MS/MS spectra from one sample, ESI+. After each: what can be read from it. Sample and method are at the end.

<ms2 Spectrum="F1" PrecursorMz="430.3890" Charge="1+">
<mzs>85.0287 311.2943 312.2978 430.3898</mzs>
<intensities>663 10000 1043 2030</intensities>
<assignment>"C4H5O2+" "C20H39O2+" "" "C25H52NO4+ precursor"</assignment>
</ms2>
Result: Tentative composition C25H52NO4+. (p = 0.87). tR 7.3 min.
Possible structures for C25H52NO4 [M]+ (probability): bis(2-hydroxyethyl)-methyl-(2-octadecanoyloxyethyl)azanium, CCCCCCCCCCCCCCCCCC(=O)OCC[N+](C)(CCO)CCO, p=45% | something else, p=55%

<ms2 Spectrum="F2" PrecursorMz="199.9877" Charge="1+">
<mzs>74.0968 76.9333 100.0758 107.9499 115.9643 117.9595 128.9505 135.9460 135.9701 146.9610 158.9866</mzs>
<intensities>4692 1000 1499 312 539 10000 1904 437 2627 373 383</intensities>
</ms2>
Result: Likely inorganic or metal-containing ion. (p = 0.80). tR 7.3 min.

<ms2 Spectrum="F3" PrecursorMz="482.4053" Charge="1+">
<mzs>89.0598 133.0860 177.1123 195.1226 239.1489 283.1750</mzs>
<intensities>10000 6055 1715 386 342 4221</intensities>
<assignment>"" "" "" "" "" "C12H27O7+"</assignment>
</ms2>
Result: C25H56NO7+; most likely C25H52O7 as [M+NH4]+. No structure assigned. Likely class: Organooxygen compounds. (p = 0.89). tR 7.4 min.
Possible structures for C25H52O7 [M+NH4]+ (probability): CCCCCCCCCCCCCOCCOCCOCCOCCOCCOCCO, p=27% | CCCCCCCCCCCC(C)OCCOCCOCCOCCOCCOCCO (in silico), p=8% | something else, p=65%

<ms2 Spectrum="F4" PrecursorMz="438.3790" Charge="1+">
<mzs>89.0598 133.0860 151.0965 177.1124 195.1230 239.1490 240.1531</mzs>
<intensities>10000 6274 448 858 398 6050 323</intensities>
<assignment>"" "" "C6H15O4+" "" "" "C10H23O6+" ""</assignment>
</ms2>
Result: C23H52NO6+; most likely C23H48O6 as [M+NH4]+. No structure assigned. Likely class: Organooxygen compounds. (p = 0.89). tR 7.4 min.
Possible structures for C23H48O6 [M+NH4]+ (probability): 2-[2-[2-[2-(2-tridecoxyethoxy)ethoxy]ethoxy]ethoxy]ethanol, CCCCCCCCCCCCCOCCOCCOCCOCCOCCO, p=20% | CCCCCCCCCCCC(C)OCCOCCOCCOCCOCCO (in silico), p=11% | something else, p=69%

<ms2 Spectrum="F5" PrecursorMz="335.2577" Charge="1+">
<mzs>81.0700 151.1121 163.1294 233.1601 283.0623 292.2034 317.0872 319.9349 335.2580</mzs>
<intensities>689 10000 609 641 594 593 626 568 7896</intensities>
<assignment>"C6H9+" "C10H15O+" "" "" "" "" "" "" "C21H35O3+ precursor"</assignment>
</ms2>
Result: Tentative composition C21H35O3+. (p = 0.72). tR 7.4 min.
Possible structures for C21H34O3 [M+H]+ (probability): CC(C)=CC(C)(C(=O)OC12CC3CC(CC(O)(C3)C1)C2)C(C)(C)C, p=9% | CCCCCC1=C(C(=O)OCCC(C)CC=CC(C)C)CCC1=O, p=3% | something else, p=88%

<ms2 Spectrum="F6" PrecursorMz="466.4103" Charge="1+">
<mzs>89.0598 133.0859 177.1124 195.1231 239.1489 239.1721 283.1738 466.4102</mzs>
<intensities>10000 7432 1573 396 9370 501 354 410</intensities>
<assignment>"" "" "" "" "C10H23O6+" "" "" "C25H56NO6+ precursor"</assignment>
</ms2>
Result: C25H56NO6+; most likely C25H52O6 as [M+NH4]+. No structure assigned. (p = 0.89). tR 7.4 min.
Possible structures for C25H52O6 [M+NH4]+ (probability): CCCCCCCCCCCCCCCOCCOCCOCCOCCOCCO, p=29% | CCCCCCCCCCCCCC(C)OCCOCCOCCOCCOCCO (in silico), p=6% | something else, p=65%

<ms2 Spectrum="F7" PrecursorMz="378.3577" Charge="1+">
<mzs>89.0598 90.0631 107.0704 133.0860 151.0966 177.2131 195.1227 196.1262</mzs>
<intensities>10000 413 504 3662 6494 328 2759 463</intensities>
<assignment>"" "" "C4H11O3+" "" "C6H15O4+" "" "" ""</assignment>
</ms2>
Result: Tentative composition C21H48NO4+. (p = 0.62). tR 7.4 min.
Possible structures for C21H44O4 [M+NH4]+ (probability): 2-[2-(2-pentadecoxyethoxy)ethoxy]ethanol, CCCCCCCCCCCCCCCOCCOCCOCCO, p=47% | something else, p=53%

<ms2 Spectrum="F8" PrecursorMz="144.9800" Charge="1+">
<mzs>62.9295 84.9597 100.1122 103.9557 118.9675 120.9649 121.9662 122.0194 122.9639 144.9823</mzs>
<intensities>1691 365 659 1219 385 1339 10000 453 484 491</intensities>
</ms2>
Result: Likely inorganic or metal-containing ion. (p = 0.80). tR 7.4 min.

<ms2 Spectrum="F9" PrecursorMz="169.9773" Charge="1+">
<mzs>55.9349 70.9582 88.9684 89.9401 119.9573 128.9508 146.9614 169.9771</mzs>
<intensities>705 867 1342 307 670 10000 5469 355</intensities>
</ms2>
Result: Likely inorganic or metal-containing ion. (p = 0.80). tR 7.4 min.

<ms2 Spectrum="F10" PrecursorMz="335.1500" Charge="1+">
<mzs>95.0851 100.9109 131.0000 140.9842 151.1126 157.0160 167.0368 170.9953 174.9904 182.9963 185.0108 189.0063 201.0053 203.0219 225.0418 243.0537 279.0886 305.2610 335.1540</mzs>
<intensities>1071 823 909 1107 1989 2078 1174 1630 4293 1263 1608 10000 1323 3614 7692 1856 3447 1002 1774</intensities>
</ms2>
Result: Reads as nickel adduct ion (NiC16H27N3O+). This scan alone may not settle the call. (p = 0.82). tR 7.5 min.

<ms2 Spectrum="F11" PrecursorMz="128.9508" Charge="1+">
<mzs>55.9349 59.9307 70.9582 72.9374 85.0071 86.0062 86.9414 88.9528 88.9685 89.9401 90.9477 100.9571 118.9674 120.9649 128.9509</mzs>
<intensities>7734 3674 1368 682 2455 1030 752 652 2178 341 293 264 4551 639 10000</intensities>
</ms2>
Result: Likely inorganic or metal-containing ion. (p = 0.80). tR 7.5 min.

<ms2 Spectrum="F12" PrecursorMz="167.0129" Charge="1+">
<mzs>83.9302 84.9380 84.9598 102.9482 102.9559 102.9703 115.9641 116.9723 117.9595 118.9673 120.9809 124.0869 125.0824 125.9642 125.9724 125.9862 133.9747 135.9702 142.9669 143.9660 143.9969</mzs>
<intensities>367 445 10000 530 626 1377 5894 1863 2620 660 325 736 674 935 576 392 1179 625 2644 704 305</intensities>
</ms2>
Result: Likely inorganic or metal-containing ion. (p = 0.80). tR 7.5 min.

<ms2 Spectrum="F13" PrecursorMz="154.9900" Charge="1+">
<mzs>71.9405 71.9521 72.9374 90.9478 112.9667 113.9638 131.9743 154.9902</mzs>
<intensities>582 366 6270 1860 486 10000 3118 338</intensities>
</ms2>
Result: Likely inorganic or metal-containing ion. (p = 0.80). tR 7.5 min.

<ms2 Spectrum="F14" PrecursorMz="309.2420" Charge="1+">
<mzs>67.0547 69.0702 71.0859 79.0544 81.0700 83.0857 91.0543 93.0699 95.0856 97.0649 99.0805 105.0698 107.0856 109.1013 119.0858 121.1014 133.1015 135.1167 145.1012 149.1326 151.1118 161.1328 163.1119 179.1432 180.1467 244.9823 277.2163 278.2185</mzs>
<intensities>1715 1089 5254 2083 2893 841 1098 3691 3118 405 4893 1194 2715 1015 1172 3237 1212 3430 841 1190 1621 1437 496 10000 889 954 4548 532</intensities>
<assignment>"C5H7+" "C5H9+" "C5H11+" "C6H7+" "C6H9+" "C6H11+" "C7H7+" "C7H9+" "C7H11+" "C6H9O+" "C6H11O+" "C8H9+" "C8H11+" "C8H13+" "C9H11+" "C9H13+" "C10H13+" "C10H15+" "C11H13+" "C11H17+" "C10H15O+" "C12H17+" "C11H15O+" "C12H19O+" "" "" "C18H29O2+ loss of CH4O" ""</assignment>
</ms2>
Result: Tentatively the lipid FA 18:3;O methyl ester (C19H32O3, [M+H]+). (p = 0.65). tR 7.5 min.

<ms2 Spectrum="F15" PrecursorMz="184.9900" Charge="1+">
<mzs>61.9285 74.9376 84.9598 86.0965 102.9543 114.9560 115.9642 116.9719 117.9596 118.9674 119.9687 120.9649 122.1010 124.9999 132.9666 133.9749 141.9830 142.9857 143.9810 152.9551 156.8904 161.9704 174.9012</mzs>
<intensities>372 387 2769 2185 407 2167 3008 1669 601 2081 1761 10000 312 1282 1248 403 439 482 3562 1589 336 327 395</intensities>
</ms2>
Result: Likely inorganic or metal-containing ion. (p = 0.80). tR 7.5 min.

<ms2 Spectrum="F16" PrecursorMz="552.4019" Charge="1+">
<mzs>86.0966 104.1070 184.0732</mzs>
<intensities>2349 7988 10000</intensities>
<assignment>"C5H12N+" "C5H14NO+" "C5H15NO4P+"</assignment>
</ms2>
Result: C28H59NO7P+; most likely C28H58NO7P as [M+H]+. No structure assigned. Likely class: Glycerophospholipids. (p = 0.98). tR 7.5 min.

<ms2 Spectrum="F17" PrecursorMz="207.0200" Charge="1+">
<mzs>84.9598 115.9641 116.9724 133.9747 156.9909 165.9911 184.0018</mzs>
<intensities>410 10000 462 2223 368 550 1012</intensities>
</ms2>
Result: Likely inorganic or metal-containing ion. This scan alone may not settle the call. (p = 0.78). tR 7.5 min.

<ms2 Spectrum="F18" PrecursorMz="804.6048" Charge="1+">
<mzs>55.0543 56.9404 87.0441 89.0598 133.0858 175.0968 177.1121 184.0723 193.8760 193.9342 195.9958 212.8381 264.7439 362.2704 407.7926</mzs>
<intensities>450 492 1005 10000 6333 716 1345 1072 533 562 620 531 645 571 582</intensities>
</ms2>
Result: Small ions: 133.0858 C6H13O3+, 89.0598 C4H9O2+, 87.0441 C4H7O2+. tR 7.6 min.

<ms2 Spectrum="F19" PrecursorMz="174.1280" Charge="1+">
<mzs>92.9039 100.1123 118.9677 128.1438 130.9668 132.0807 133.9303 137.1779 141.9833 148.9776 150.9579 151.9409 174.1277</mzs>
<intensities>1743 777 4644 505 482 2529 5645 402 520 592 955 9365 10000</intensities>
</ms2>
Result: Tentative composition C12H16N+. This scan alone may not settle the call. Much of the strong signal is not assigned to this ion. tR 7.6 min.

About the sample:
Organism or sample type: Mus musculus
Instrument: Q Exactive
Preparation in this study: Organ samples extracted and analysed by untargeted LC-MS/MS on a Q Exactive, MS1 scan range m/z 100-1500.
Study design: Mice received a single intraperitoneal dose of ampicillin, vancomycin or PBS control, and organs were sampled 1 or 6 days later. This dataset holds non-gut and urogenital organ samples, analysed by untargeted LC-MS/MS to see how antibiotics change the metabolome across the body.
Material: blood
Sex: female
Dataset: ABX 3D Mouse Plates 22-28
Keywords: 3DMouse
Repository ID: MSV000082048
